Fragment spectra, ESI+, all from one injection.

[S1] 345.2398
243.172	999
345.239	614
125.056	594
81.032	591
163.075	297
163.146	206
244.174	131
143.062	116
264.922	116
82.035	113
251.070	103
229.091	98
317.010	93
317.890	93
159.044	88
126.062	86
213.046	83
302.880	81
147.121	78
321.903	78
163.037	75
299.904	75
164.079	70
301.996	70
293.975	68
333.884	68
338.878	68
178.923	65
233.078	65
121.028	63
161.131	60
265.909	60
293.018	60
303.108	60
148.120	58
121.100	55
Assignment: Best ion formula, uncertain: C20H34NaO3+. Estimated probability 0.54. Observed at 1.2 min.
Annotated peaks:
- m/z 81.032 C3H6NaO+
- m/z 121.028 C7H5O2+
- m/z 125.056 C5H10NaO2+
- m/z 163.037 C7H8NaO3+
- m/z 163.075 C10H11O2+
- m/z 345.239 C20H34NaO3+ (precursor)

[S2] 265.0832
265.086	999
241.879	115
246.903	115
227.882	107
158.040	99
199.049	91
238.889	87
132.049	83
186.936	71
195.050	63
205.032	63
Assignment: Ion formula C15H14NaO3+; adduct and structure open. Another ion of the same compound would help confirm this. Observed at 1.2 min.

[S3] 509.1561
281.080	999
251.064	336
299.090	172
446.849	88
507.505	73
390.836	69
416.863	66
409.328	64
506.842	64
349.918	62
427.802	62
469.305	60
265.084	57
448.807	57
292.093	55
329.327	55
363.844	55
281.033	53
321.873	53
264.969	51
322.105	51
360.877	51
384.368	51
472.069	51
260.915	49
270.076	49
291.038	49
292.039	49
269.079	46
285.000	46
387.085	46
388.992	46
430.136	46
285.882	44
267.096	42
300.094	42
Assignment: Formula candidates: C26H25N2O9+ (44% of fragment height). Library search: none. Observed at 1.2 min.

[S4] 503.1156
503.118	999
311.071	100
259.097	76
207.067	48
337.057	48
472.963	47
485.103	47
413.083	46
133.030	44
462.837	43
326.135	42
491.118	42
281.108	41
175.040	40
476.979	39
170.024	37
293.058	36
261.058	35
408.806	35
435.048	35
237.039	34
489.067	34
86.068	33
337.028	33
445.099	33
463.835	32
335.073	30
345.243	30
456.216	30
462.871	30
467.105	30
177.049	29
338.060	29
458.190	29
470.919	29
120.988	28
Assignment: Best ion formula, uncertain: C22H24NaO12+. Observed at 2.3 min.

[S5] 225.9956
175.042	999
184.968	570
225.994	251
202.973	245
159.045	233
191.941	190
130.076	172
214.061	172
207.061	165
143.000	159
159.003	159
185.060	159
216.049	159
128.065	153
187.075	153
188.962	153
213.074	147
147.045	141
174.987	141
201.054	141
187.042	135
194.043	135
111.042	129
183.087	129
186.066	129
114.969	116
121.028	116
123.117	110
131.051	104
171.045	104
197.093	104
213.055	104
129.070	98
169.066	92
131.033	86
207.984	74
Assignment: Formula: undetermined. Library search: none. Observed at 2.4 min.

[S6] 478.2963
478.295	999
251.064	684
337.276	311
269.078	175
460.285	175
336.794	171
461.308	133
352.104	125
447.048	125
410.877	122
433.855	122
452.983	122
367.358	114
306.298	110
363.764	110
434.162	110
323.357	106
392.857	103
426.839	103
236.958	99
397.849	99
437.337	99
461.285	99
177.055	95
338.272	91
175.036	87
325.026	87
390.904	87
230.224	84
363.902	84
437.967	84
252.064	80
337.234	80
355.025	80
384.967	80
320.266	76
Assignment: Ion formula C23H45NO7P+; adduct and structure open. A better scan would help confirm this. Observed at 6.9 min.

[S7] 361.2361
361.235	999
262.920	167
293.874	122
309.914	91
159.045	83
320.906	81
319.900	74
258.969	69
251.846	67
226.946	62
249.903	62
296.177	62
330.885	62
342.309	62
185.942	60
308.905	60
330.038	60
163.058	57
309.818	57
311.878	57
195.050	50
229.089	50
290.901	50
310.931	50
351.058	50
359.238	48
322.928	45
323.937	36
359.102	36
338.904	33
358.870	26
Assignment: Best ion formula, uncertain: C20H34NaO4+. Another ion of the same compound would help confirm this. Observed at 7.5 min.

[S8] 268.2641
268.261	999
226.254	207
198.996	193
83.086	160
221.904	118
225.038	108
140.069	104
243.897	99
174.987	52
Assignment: Best ion formula, uncertain: C17H34NO+. Observed at 12.7 min.

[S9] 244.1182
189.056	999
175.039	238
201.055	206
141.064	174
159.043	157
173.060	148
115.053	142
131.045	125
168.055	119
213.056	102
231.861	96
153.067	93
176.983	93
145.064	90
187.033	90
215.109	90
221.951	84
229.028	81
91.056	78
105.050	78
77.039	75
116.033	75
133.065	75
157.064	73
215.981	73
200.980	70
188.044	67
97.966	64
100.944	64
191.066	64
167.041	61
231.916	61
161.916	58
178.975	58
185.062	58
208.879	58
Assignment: Formula: undetermined. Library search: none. Observed at 15.0 min.

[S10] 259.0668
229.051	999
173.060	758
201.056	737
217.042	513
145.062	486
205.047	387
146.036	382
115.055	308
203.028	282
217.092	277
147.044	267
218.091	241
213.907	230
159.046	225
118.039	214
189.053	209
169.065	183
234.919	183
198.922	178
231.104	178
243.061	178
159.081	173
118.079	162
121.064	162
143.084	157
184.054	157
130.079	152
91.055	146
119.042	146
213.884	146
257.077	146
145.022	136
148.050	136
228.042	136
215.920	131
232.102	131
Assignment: Formula: undetermined. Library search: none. Observed at 15.0 min.

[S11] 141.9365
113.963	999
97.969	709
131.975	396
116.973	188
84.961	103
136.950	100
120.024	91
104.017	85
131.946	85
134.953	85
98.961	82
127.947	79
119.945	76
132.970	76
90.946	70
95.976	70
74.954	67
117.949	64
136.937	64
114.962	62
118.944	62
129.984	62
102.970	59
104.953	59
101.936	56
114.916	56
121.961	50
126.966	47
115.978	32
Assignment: Likely inorganic or metal-containing ion. Estimated probability 0.80. Observed at 15.0 min.

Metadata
Organism: Citrus sinensis
Instrument: maXis 4G
Preparation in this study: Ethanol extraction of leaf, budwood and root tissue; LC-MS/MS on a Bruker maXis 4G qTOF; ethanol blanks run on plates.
Extract: ethanol
Material: Budwood
Disease rating: 1.5
Genotype: rootstock Sour Orange
Strain: Parson Brown scion
Health: Survivor
Setting: orchard grove
Project: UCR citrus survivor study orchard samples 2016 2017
